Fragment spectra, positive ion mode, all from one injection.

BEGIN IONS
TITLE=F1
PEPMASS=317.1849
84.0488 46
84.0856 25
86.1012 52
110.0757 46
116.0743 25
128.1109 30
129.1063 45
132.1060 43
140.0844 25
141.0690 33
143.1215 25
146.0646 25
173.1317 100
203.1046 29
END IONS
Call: Formula: undetermined. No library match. Observed at 2.4 min.

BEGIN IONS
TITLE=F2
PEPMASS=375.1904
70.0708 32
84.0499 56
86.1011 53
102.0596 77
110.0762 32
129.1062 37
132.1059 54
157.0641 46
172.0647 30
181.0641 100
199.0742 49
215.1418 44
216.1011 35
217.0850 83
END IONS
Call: Formula: undetermined. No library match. Observed at 2.4 min.

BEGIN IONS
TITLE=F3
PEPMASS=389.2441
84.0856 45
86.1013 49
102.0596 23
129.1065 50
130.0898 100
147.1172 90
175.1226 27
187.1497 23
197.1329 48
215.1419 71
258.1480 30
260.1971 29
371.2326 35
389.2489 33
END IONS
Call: Mass differences fit H2O to 371.2326. Ion C17H33N4O6+, likely [M+H]+ of C17H32N4O6; structure open. Class: Polypeptides. Observed at 0.6 min.

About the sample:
Organism: Mus musculus
Acquired on: impact
Treatment: uninfected control
Latitude and longitude as deposited: 32.84 N, 117.26 W
Health: healthy
Extract: 50% methanol
Material: feces
Time: day 64 post-infection
Infection phase: post
Method: LC-MS C18 positive ESI, maXis Impact
Tags: Chagas, fecal, Trypanosoma cruzi
